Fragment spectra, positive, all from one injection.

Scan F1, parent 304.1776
304.177 (100, C15H22N5O2+ (precursor)), 245.129 (96, C14H17N2O2+ (CH5N3 lost)), 217.134 (29, C13H17N2O+ (C2H5N3O lost)), 287.150 (16, C15H19N4O2+ (NH3 lost)), 145.097 (9, C6H13N2O2+), 98.061 (8, C5H8NO+), 173.092 (7), 244.145 (7, C14H18N3O+ (CH4N2O lost)), 200.107 (5, C13H14NO+), 120.081 (5, C8H10N+), 86.097 (4, C5H12N+), 116.071 (4, C5H10NO2+), 100.076 (4), 175.087 (3)
Call: Likely N=C(N)NCCCC1NC(=O)C(Cc2ccccc2)NC1=O or a close isomer (C15H21N5O2, [M+H]+). Likely class: Carboxylic acids and derivatives. Retention 2.0 min.
Chance of each structure for C15H21N5O2 [M+H]+: N=C(N)NCCCC1NC(=O)C(Cc2ccccc2)NC1=O (74%) | not listed (26%)

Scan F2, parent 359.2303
86.097 (100, C5H12N+), 199.181 (54, C11H23N2O+), 133.061 (25, C4H9N2O3+), 227.176 (23, C12H23N2O2+), 324.087 (12), 129.103 (8, C6H13N2O+), 246.145 (8, C10H20N3O4+), 296.092 (7), 84.081 (6, C5H10N+), 229.118 (3), 87.056 (3), 116.071 (2), 212.065 (2), 306.077 (2)
Call: [M+H]+ of C16H30N4O5; a weak lead is Ile-Leu-Asn, CCC(C)C(N)C(=O)NC(CC(C)C)C(=O)NC(CC(N)=O)C(=O)O or something close to it. Likely class: Polypeptides. Retention 2.0 min.
Chance of each structure for C16H30N4O5 [M+H]+: Ile-Leu-Asn, CCC(C)C(N)C(=O)NC(CC(C)C)C(=O)NC(CC(N)=O)C(=O)O (11%) | Leu-Leu-Asn, CC(C)CC(N)C(=O)NC(CC(C)C)C(=O)NC(CC(N)=O)C(=O)O (6%) | Leu-Ile-Asn, CCC(C)C(NC(=O)C(N)CC(C)C)C(=O)NC(CC(N)=O)C(=O)O (5%) | Ile-Ile-Asn, CCC(C)C(N)C(=O)NC(C(=O)NC(CC(N)=O)C(=O)O)C(C)CC (5%) | not listed (73%)

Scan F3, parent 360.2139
185.165 (100, C10H21N2O+), 86.097 (99, C5H12N+), 213.160 (42, C11H21N2O2+), 148.061 (26, C5H10NO4+), 247.129 (15, C10H19N2O5+), 85.029 (7, C4H5O2+), 145.050 (6, C6H9O4+), 200.184 (5), 263.101 (5), 130.050 (5, C5H8NO3+), 325.090 (5), 84.082 (5, C5H10N+), 116.071 (4, C5H10NO2+), 87.100 (4)
Call: [M+H]+ of C16H29N3O6; a weak lead is Ile-Val-Glu, CCC(C)C(N)C(=O)NC(C(=O)NC(CCC(=O)O)C(=O)O)C(C)C or something close to it. Likely class: Polypeptides. Retention 2.0 min.
Chance of each structure for C16H29N3O6 [M+H]+: Leu-Val-Glu, CC(C)CC(N)C(=O)NC(C(=O)NC(CCC(=O)O)C(=O)O)C(C)C (18%) | Ile-Val-Glu, CCC(C)C(N)C(=O)NC(C(=O)NC(CCC(=O)O)C(=O)O)C(C)C (9%) | Val-Leu-Glu, CC(C)CC(NC(=O)C(N)C(C)C)C(=O)NC(CCC(=O)O)C(=O)O (4%) | not listed (69%)

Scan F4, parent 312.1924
213.124 (100, C10H17N2O3+ (C5H9NO lost)), 116.071 (26, C5H10NO2+), 295.165 (14, C15H23N2O4+ (NH3 lost)), 312.192 (14, C15H26N3O4+ (precursor)), 197.129 (11, C10H17N2O2+), 169.134 (7, C9H17N2O+), 187.061 (5), 100.076 (5, C5H10NO+), 199.069 (4), 127.039 (4), 294.134 (3), 109.029 (3), 85.029 (3), 205.071 (2)
Call: Likely Val-pro-pro, CC(C)C(N)C(=O)N1CCCC1C(=O)N1CCCC1C(=O)O or a close isomer (C15H25N3O4, [M+H]+). Retention 2.1 min.
Chance of each structure for C15H25N3O4 [M+H]+: Val-pro-pro, CC(C)C(N)C(=O)N1CCCC1C(=O)N1CCCC1C(=O)O (43%) | not listed (57%)

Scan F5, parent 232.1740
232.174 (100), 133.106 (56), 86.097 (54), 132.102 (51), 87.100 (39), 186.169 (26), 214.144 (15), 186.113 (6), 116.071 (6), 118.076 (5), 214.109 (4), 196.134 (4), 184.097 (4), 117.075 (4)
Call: Ion C11H23N2O3+, likely [M+H]+ of C11H22N2O3; structure open. Likely class: Carboxylic acids and derivatives. The selected precursor is its M+1 isotope peak. Retention 2.1 min.

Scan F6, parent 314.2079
116.071 (100, C5H10NO2+), 171.149 (55, C9H19N2O+), 199.144 (23, C10H19N2O2+), 314.207 (5, C15H28N3O4+ (precursor)), 215.139 (4, C10H19N2O3+ (C5H9NO lost)), 105.070 (4), 86.097 (3), 110.072 (3), 84.081 (2)
Call: [M+H]+ of C15H27N3O4; a weak lead is Val-Val-Pro, CC(C)C(N)C(=O)NC(C(=O)N1CCCC1C(=O)O)C(C)C or something close to it. Likely class: Carboxylic acids and derivatives. Retention 2.2 min.
Chance of each structure for C15H27N3O4 [M+H]+: Val-Val-Pro, CC(C)C(N)C(=O)NC(C(=O)N1CCCC1C(=O)O)C(C)C (68%) | not listed (32%)

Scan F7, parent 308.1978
308.197 (100, C16H26N3O3+ (precursor)), 137.107 (14, C8H13N2+), 264.207 (13, C15H26N3O+ (CO2 lost)), 266.186 (9, C14H24N3O2+ (C2H2O lost)), 221.165 (5, C13H21N2O+ (C3H5NO2 lost)), 262.192 (3, C15H24N3O+ (CH2O2 lost)), 86.097 (3, C5H12N+), 220.181 (2, C13H22N3+ (C3H4O3 lost)), 290.187 (2, C16H24N3O2+ (H2O lost)), 272.149 (2), 84.081 (2, C5H10N+), 120.081 (1, C8H10N+), 290.159 (1), 222.196 (1, C13H24N3+ (C3H2O3 lost))
Call: Ion C16H26N3O3+, likely [M+H]+ of C16H25N3O3; structure open. Likely class: Carboxylic acids and derivatives. This scan alone may not settle the call. Retention 2.2 min.
Chance of each structure for C16H25N3O3 [M+H]+: CC(=O)NC(CCCCNCCCc1cccnc1)C(=O)O (in silico) (12%) | CC(=O)NC(CCCCN=c1cc(C)n(C)c(C)c1)C(=O)O (in silico) (3%) | not listed (85%)

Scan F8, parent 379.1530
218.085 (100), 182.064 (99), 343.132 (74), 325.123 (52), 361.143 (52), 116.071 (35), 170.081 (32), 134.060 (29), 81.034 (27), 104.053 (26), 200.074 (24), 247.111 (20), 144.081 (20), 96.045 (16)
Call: Mass differences fit H2O to 361.143, 2 H2O to 343.132, 3 H2O to 325.123, C5H8O4 to 247.111. Candidate ion formulas, none certain: C15H27N2O7S+ (100% of fragment height). The first would be C15H26N2O7S as [M+H]+. If C15H27N2O7S+: assigned ions: 361.143 C15H25N2O6S+, 343.132 C15H23N2O5S+, 325.123 C15H21N2O4S+, 247.111 C10H19N2O3S+, 218.085 C9H16NO3S+, 200.074 C9H14NO2S+, 182.064 C9H12NOS+, 170.081 C8H12NO3+, 144.081 C10H10N+, 134.060 C8H8NO+, 116.071 C5H10NO2+, 104.053 C4H10NS+, 96.045 C5H6NO+, 81.034 C5H5O+. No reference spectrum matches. Retention 2.2 min.

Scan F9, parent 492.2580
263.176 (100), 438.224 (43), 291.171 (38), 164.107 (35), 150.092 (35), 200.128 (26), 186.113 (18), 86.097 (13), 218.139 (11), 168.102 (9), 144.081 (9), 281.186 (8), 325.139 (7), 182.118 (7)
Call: Low-mass fragments fit 144.081 C10H10N+, 86.097 C5H12N+. No formula scored well. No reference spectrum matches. Retention 2.2 min.

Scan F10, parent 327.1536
327.153 (100, C13H24N2NaO6+ (precursor)), 214.069 (69, C7H13NNaO5+), 170.043 (38, C5H9NNaO4+), 283.127 (32, C11H20N2NaO5+ (C2H4O lost)), 154.084 (16, C6H13NNaO2+), 168.063 (10, C6H11NNaO3+), 214.126 (9), 213.124 (5, C10H17N2O3+), 255.132 (5, C10H20N2NaO4+ (C3H4O2 lost)), 309.181 (4), 211.105 (4, C8H16N2NaO3+), 212.148 (4), 150.092 (4, C9H12NO+), 86.097 (4, C5H12N+)
Call: Ion C13H24N2NaO6+, likely [M+Na]+ of C13H24N2O6; structure open. Retention 2.2 min.

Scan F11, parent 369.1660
315.134 (100, C17H19N2O4+ (3 H2O lost)), 122.060 (50, C7H8NO+), 158.081 (22, C7H12NO3+), 269.129 (18, C16H17N2O2+), 124.076 (14, C7H10NO+), 166.086 (12, C9H12NO2+), 140.071 (8, C7H10NO2+), 120.081 (8, C8H10N+), 247.108 (7, C13H15N2O3+), 98.061 (6, C5H8NO+), 244.097 (6, C14H14NO3+), 333.145 (6, C17H21N2O5+ (2 H2O lost)), 237.123 (6, C12H17N2O3+), 287.139 (6, C16H19N2O3+ (CH6O4 lost))
Call: Tentative composition C17H25N2O7+. Retention 2.2 min.

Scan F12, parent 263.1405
188.071 (100, C11H10NO2+ (C3H9NO lost)), 263.140 (60, C14H19N2O3+ (precursor)), 146.060 (59, C9H8NO+), 86.097 (50, C5H12N+), 144.081 (20, C10H10N+), 245.140 (14), 132.081 (13, C9H10N+), 150.059 (11), 246.096 (9), 217.098 (8, C12H13N2O2+ (C2H6O lost)), 118.066 (6, C8H8N+), 227.129 (5), 145.085 (4), 104.053 (4)
Call: Ion C14H19N2O3+, likely [M+H]+ of C14H18N2O3; structure open. Retention 2.3 min.

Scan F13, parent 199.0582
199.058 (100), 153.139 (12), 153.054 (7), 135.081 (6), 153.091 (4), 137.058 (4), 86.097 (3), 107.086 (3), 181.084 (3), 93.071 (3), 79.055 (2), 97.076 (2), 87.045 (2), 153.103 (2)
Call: Mass differences fit CH2O2 to 153.054. Low-mass fragments fit 87.045 C4H7O2+. No formula scored well. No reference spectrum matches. Retention 2.3 min.

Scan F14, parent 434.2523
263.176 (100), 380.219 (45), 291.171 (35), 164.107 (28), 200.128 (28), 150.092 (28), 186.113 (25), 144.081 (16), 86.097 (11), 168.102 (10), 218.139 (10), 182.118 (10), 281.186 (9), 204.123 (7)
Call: Low-mass fragments fit 144.081 C10H10N+, 86.097 C5H12N+. No formula scored well. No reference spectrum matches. Retention 2.3 min.

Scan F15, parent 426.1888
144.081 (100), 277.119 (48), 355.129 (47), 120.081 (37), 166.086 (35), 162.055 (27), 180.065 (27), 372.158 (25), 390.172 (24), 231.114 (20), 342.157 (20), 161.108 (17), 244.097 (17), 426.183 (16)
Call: Mass differences fit 3 H2O to 372.158. Low-mass fragments fit 161.108 C10H13N2+, 144.081 C10H10N+, 120.081 C8H10N+. Candidate ion formulas, none certain: C19H28N3O8+ (95% of fragment height). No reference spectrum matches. Retention 2.3 min.

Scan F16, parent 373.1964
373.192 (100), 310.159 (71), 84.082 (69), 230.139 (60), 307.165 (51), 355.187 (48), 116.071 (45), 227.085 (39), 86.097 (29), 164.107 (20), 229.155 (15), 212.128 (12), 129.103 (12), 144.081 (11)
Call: Mass differences fit H2O to 355.187. Low-mass fragments fit 144.081 C10H10N+, 129.103 C6H13N2O+, 116.071 C5H10NO2+, 86.097 C5H12N+, 84.082 C5H10N+. No formula scored well. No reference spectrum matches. Retention 2.3 min.

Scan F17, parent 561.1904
561.191 (100, C21H34N2NaO14+ (precursor)), 489.170 (30, C18H30N2NaO12+ (C3H4O2 lost)), 316.101 (23, C11H19NNaO8+), 226.069 (14, C8H13NNaO5+), 286.090 (13, C10H17NNaO7+), 138.055 (13, C7H8NO2+), 268.080 (12, C10H15NNaO6+), 471.159 (12, C18H28N2NaO11+ (C3H6O3 lost)), 244.079 (6, C8H15NNaO6+), 126.055 (4, C6H8NO2+), 543.179 (4, C21H32N2NaO13+ (H2O lost)), 388.121 (3, C14H23NNaO10+), 208.058 (3, C8H11NNaO4+), 168.066 (2, C8H10NO3+)
Call: Ion C21H34N2NaO14+, likely [M+Na]+ of C21H34N2O14; structure open. Retention 2.4 min.
Chance of each structure for C21H34N2O14 [M+Na]+: (DAG)(NAM)-None, CC(=O)NC1C(OC2C(CO)OC(O)C(NC(C)=O)C2OC(C)C(=O)O)OC(COC(C)=O)C(O)C1O (19%) | CC(=O)NC1C(OC2C(CO)OC(O)C(NC(C)=O)C2OC(C)C(=O)O)OC(CO)C(OC(C)=O)C1O (in silico) (3%) | not listed (78%)

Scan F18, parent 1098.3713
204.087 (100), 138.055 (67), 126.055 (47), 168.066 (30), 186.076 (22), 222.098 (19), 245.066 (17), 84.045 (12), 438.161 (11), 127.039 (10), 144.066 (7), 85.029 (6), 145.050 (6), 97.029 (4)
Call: Low-mass fragments fit 144.066 C6H10NO3+, 127.039 C6H7O3+, 126.055 C6H8NO2+, 85.029 C4H5O2+, 84.045 C4H6NO+. No formula scored well. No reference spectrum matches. Retention 2.4 min.

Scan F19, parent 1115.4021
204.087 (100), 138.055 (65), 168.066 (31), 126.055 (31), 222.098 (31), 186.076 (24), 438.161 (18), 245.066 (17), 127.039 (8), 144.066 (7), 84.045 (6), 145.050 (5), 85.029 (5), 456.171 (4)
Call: Low-mass fragments fit 144.066 C6H10NO3+, 126.055 C6H8NO2+, 84.045 C4H6NO+. No formula scored well. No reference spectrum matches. Retention 2.4 min.

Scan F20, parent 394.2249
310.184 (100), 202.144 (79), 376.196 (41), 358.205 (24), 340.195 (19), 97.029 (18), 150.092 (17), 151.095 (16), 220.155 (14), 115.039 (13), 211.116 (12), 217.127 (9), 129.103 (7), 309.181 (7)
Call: Mass differences fit 2 H2O to 358.205, 3 H2O to 340.195. Low-mass fragments fit 115.039 C5H7O3+, 97.029 C5H5O2+. No formula scored well. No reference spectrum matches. Retention 2.4 min.

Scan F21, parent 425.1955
341.153 (100, C16H25N2O4S+ (CH8O4 lost)), 389.173 (85), 371.164 (49, C17H27N2O5S+ (3 H2O lost)), 86.097 (40, C5H12N+), 164.107 (39, C10H14NO+), 230.139 (36, C11H20NO4+), 407.184 (22, C17H31N2O7S+ (H2O lost)), 228.069 (20, C10H14NO3S+), 263.142 (19, C11H23N2O3S+), 194.118 (15, C11H16NO2+), 96.045 (14, C5H6NO+), 212.128 (13, C11H18NO3+), 196.133 (12, C11H18NO2+), 276.090 (12, C11H18NO5S+)
Call: Tentative composition C17H33N2O8S+. Retention 2.5 min.

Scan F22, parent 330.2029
187.144 (100, C9H19N2O2+), 116.071 (87, C5H10NO2+), 215.139 (21, C10H19N2O3+), 86.097 (21, C5H12N+), 101.072 (13, C4H9N2O+), 142.123 (7, C8H16NO+), 330.203 (6, C15H28N3O5+ (precursor)), 143.118 (5, C7H15N2O+), 84.081 (5, C5H10N+), 129.103 (5, C6H13N2O+), 84.045 (3), 110.072 (3)
Call: Ion C15H28N3O5+, likely [M+H]+ of C15H27N3O5; structure open. Likely class: Carboxylic acids and derivatives. Retention 2.5 min.
Chance of each structure for C15H27N3O5 [M+H]+: Thr-Ile-Pro, CCC(C)C(NC(=O)C(N)C(C)O)C(=O)N1CCCC1C(=O)O (17%) | Thr-Leu-Pro, CC(C)CC(NC(=O)C(N)C(C)O)C(=O)N1CCCC1C(=O)O (9%) | not listed (74%)

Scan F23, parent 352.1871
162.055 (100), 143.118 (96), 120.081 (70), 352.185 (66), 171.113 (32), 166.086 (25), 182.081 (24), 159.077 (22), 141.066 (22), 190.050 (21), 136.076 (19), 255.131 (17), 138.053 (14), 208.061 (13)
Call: Low-mass fragments fit 159.077 C6H11N2O3+, 141.066 C6H9N2O2+, 120.081 C8H10N+. Candidate ion formulas, none certain: C17H26N3O5+ (89% of fragment height). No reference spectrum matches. Retention 2.5 min.

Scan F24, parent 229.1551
116.071 (100, C5H10NO2+), 86.097 (50, C5H12N+), 130.087 (28, C6H12NO2+ (C5H9NO lost)), 229.155 (16, C11H21N2O3+ (precursor)), 105.070 (2)
Call: [M+H]+ of C11H20N2O3; a weak lead is H-Ile-Pro-OH, CCC(C)C(N)C(=O)N1CCCC1C(=O)O or something close to it. Retention 2.5 min.
Chance of each structure for C11H20N2O3 [M+H]+: H-Ile-Pro-OH, CCC(C)C(N)C(=O)N1CCCC1C(=O)O (18%) | Leucylproline, CC(C)CC(N)C(=O)N1CCCC1C(=O)O (14%) | not listed (68%)

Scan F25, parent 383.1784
383.179 (100, C16H28N2NaO7+ (precursor)), 251.137 (44, C11H20N2NaO3+), 293.147 (25, C13H22N2NaO4+ (C3H6O3 lost)), 347.158 (24), 138.053 (24, C5H9NNaO2+), 196.095 (18, C8H15NNaO3+), 286.126 (17, C11H21NNaO6+ (C5H7NO lost)), 240.121 (10, C10H19NNaO4+), 110.072 (8), 154.084 (7, C6H13NNaO2+), 171.050 (5, C4H11O7+), 84.081 (5, C5H10N+), 86.097 (5, C5H12N+), 224.159 (4)
Call: Ion C16H28N2NaO7+, likely [M+Na]+ of C16H28N2O7; structure open. Retention 2.5 min.

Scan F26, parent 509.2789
509.277 (100, C28H37N4O5+ (precursor)), 129.139 (41, C7H17N2+), 112.113 (34, C7H14N+), 364.118 (31, C21H18NO5+), 435.192 (16, C25H27N2O5+ (C3H10N2 lost)), 492.250 (10, C28H34N3O5+ (NH3 lost)), 84.081 (9, C5H10N+), 307.060 (8, C18H11O5+), 155.118 (4, C8H15N2O+), 86.097 (3, C5H12N+), 265.050 (2), 281.081 (2, C17H13O4+), 170.060 (2, C11H8NO+), 363.133 (2, C21H19N2O4+)
Call: Ion C28H37N4O5+, likely [M+H]+ of C28H36N4O5; structure open. This scan alone may not settle the call. Retention 2.6 min.

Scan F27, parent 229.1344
105.070 (100, C8H9+), 229.134 (42, C14H17N2O+ (precursor)), 116.071 (20), 86.097 (10, C5H12N+), 183.092 (2)
Call: Tentative composition C14H17N2O+. Retention 2.6 min.

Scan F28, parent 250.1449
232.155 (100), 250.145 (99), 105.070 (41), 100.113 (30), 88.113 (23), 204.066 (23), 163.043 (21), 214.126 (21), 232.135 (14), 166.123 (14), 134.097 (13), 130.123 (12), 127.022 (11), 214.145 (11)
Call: Tentative composition C14H20NO3+. Another ion of the same compound would help confirm this. Retention 2.6 min.

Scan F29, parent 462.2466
265.155 (100, C14H21N2O3+), 293.150 (65), 116.071 (51, C5H10NO2+), 200.128 (50, C10H18NO3+), 283.166 (50, C14H23N2O4+), 86.097 (39, C5H12N+), 408.214 (37, C20H30N3O6+ (3 H2O lost)), 235.144 (29, C13H19N2O2+), 164.107 (29, C10H14NO+), 311.160 (23, C15H23N2O5+), 263.139 (22), 188.092 (21, C8H14NO4+), 378.203 (17, C19H28N3O5+ (CH8O4 lost)), 84.081 (17, C5H10N+)
Call: Ion C20H36N3O9+, likely [M+H]+ of C20H35N3O9; structure open. This scan alone may not settle the call. Retention 2.6 min.

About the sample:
Source: Mus musculus
Instrument: Q Exactive
Study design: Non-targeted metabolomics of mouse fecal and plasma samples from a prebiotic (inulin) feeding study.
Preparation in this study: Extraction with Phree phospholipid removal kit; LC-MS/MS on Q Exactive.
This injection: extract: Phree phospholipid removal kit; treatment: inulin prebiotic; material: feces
Data set: Plasma and Fecal Samples
Keywords: metabolomics, plasma
